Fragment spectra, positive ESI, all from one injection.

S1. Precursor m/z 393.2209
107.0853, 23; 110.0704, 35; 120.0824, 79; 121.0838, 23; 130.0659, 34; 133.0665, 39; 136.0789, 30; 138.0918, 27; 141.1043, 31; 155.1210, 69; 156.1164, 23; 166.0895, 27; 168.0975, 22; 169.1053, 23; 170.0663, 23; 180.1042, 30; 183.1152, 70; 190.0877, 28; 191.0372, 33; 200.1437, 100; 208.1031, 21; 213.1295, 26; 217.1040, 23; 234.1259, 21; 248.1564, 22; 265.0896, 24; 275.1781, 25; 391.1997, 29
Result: Small ions: 130.0659 C9H8N+, 107.0853 C8H11+. Often a marker: 130.0659 (indole methylene); isomers are possible. No confident formula. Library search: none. Observed at 4.0 min.

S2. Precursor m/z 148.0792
92.0532, 7 [C3H10NS+ (loss of C3H4O)]; 93.0627, 7; 100.0323, 7; 101.0468, 7; 102.0503, 7; 103.0562, 17; 104.0525, 56 [C4H10NS+ (loss of C2H4O)]; 104.1169, 6; 105.0346, 18; 105.0570, 14; 106.0056, 5; 106.0368, 7; 106.0690, 6 [C4H12NS+ (loss of C2H2O)]; 117.0699, 8; 118.0654, 6; 119.0545, 8; 119.0697, 7; 120.0848, 22 [C5H14NS+ (loss of CO)]; 128.0432, 6; 128.0680, 7; 129.0461, 6; 130.0705, 25; 131.0770, 8; 132.0494, 7; 133.0549, 100; 134.0586, 19; 140.1572, 5; 146.0618, 8
Result: Tentative composition C6H14NOS+. The call may need more than this one scan. Observed at 4.2 min.

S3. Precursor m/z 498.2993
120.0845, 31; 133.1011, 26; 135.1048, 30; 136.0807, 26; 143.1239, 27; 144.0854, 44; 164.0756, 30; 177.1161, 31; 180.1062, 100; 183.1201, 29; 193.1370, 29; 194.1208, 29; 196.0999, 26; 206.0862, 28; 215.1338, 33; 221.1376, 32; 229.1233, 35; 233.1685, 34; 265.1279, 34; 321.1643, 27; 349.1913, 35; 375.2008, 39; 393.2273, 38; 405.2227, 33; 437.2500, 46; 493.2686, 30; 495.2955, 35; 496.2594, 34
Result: Small ions: 133.1011 C10H13+. No confident formula. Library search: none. Observed at 4.7 min.

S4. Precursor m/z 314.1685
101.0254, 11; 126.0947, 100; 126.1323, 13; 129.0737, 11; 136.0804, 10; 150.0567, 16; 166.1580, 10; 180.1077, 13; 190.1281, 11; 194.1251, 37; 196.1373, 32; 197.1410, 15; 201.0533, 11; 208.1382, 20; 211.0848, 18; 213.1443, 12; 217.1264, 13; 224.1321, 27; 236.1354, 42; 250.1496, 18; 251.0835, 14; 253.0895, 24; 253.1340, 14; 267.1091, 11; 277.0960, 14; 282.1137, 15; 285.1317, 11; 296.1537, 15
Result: No confident formula. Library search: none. Observed at 4.5 min.

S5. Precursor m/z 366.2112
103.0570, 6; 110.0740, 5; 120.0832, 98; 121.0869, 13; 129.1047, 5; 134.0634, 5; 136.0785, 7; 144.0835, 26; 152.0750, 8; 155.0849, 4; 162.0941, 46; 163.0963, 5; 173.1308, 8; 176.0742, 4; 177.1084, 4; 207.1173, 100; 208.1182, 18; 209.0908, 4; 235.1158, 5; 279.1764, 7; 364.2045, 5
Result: Ranked ion formulas (unconfirmed): C20H32NO3S+, score 0.47. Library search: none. Observed at 3.9 min.

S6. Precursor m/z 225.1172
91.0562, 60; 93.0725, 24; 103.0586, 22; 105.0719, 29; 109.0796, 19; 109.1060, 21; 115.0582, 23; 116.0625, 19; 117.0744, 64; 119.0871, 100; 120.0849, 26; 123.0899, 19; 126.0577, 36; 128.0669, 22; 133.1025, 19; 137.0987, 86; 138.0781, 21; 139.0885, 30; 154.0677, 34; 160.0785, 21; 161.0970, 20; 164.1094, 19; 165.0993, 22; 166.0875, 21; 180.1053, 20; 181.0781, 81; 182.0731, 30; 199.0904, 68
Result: Small ions: 133.1025 C10H13+. No confident formula. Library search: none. Observed at 3.6 min.

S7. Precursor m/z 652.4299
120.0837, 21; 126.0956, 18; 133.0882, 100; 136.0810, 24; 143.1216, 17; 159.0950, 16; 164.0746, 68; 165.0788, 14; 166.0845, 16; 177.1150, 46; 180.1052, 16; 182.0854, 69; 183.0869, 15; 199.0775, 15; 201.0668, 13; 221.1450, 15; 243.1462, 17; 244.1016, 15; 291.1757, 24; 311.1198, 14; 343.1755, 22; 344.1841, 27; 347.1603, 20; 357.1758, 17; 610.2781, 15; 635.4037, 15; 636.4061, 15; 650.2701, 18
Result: Mass differences fit NH3 to 635.4037. No confident formula. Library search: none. Observed at 4.2 min.

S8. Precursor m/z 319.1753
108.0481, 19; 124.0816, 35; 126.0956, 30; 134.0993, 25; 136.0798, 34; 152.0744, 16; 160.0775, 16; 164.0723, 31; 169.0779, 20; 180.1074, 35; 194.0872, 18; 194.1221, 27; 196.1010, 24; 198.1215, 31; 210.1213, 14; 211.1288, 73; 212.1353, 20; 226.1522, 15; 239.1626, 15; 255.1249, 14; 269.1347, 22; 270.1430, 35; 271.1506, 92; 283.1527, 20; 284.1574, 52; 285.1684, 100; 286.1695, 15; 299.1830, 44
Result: Mass differences fit 2 H2O to 283.1527. No confident formula. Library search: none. Observed at 4.9 min.

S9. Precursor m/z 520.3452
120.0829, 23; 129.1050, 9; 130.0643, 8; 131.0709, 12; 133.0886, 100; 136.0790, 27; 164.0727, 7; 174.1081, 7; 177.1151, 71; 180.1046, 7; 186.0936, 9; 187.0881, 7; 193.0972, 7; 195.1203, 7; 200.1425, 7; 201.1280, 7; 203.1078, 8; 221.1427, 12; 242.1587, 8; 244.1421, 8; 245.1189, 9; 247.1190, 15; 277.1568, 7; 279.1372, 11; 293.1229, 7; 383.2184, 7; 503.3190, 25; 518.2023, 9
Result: Mass differences fit NH3 to 503.3190. Small ions: 131.0709 C6H11O3+. No confident formula. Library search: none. Observed at 3.8 min.

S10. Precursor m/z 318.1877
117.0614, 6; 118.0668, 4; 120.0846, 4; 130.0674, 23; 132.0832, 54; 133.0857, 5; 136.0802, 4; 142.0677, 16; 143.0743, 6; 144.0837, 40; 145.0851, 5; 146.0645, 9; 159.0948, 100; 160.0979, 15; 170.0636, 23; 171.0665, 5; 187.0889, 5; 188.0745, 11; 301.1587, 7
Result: Ranked ion formulas (unconfirmed): C14H28N3O3S+, score 0.47. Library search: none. Observed at 3.7 min.

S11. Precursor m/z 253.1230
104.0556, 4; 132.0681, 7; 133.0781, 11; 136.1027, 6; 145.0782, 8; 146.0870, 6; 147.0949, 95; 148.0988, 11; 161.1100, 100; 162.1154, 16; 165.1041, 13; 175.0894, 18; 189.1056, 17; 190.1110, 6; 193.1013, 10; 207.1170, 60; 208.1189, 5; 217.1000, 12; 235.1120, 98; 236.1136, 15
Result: Mass differences fit H2O to 235.1120, 2 H2O to 217.1000, CH2O2 to 207.1170, CH2O2 + H2O to 189.1056. Ranked ion formulas (unconfirmed): C9H21N2O4S+, score 0.15. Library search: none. Observed at 3.7 min.

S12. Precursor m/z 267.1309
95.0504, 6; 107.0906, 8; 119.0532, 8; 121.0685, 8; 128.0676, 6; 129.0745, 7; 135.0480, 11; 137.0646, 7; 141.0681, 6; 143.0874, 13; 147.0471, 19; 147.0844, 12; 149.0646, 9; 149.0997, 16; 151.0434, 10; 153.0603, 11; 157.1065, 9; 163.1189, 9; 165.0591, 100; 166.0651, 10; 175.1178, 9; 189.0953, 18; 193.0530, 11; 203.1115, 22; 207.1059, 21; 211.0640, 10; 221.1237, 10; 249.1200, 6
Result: Mass differences fit CH2O2 to 221.1237. Small ions: 95.0504 C6H7O+. No confident formula. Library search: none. Observed at 4.9 min.

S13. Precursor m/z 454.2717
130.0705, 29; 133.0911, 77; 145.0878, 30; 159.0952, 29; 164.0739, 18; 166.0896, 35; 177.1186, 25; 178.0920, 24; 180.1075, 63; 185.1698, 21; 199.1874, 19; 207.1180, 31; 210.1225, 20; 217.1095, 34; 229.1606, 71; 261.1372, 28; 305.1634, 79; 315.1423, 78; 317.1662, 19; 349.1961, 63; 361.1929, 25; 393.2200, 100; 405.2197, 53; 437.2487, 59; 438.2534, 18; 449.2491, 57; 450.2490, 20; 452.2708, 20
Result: Tentative composition C26H36N3O4+. Much of the strong signal is not assigned to this ion. Observed at 4.5 min.

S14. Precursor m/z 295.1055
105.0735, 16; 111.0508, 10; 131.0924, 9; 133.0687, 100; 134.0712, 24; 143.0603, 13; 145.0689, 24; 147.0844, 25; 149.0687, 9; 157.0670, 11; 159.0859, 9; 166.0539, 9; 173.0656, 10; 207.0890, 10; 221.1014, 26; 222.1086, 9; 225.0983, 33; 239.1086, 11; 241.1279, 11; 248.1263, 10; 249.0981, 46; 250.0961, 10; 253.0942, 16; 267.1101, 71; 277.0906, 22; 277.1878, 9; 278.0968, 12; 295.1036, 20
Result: Mass differences fit CO to 267.1101, C2H2O to 253.0942, CH2O2 to 249.0981. Small ions: 143.0603 C9H7N2+. No confident formula. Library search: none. Observed at 4.7 min.

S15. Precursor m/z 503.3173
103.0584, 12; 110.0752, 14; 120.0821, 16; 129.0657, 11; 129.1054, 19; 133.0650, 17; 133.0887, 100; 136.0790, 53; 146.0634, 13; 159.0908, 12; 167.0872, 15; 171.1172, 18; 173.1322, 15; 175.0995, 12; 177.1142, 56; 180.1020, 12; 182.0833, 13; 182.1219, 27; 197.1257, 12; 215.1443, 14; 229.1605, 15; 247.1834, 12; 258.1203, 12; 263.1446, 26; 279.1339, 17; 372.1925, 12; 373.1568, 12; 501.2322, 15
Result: Small ions: 173.1322 C13H17+, 171.1172 C13H15+, 129.0657 C5H9N2O2+. No confident formula. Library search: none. Observed at 3.8 min.

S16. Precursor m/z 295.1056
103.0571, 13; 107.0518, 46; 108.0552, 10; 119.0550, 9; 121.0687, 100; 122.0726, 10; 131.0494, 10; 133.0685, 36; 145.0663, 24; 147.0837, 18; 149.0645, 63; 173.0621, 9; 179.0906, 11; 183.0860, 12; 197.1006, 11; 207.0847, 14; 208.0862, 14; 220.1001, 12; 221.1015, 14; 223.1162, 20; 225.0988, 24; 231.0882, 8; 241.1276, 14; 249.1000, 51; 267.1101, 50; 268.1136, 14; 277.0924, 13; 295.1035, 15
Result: Mass differences fit CO to 267.1101, CH2O2 to 249.1000. No confident formula. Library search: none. Observed at 4.7 min.

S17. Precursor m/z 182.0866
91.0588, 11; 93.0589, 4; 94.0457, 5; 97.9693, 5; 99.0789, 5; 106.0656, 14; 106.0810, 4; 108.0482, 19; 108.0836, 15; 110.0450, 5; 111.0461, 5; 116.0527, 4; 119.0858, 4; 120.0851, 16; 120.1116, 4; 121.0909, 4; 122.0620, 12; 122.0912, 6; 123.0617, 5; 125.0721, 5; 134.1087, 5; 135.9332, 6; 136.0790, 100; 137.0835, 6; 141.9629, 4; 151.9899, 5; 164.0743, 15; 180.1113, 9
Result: Small ions: 106.0656 C7H8N+. No confident formula. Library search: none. Observed at 4.7 min.

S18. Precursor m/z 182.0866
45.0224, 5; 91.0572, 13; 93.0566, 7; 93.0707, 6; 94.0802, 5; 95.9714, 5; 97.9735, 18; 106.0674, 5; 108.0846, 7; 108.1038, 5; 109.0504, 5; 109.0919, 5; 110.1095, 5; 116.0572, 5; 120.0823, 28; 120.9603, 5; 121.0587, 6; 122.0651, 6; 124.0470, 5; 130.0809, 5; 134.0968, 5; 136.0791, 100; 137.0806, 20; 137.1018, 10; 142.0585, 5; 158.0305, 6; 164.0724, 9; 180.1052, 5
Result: Small ions: 134.0968 C9H12N+. No confident formula. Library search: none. Observed at 4.7 min.

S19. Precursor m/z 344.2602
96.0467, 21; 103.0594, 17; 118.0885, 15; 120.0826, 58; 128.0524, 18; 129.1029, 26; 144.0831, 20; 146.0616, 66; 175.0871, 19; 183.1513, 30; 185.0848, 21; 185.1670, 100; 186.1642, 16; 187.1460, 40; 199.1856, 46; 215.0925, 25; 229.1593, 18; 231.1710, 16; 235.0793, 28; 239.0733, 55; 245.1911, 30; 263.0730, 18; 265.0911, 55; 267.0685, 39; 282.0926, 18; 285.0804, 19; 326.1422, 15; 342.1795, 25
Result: Tentative composition C22H34NO2+. This scan alone may not settle the call. Much of the strong signal is not assigned to this ion. Observed at 3.5 min.

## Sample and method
Source: Homo sapiens
Mass spectrometer: maXis
Study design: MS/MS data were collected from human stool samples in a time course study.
Method: maXis instrument, MS/MS
Material: stool
Dataset: Human Stool Study from Human Stool
Accession: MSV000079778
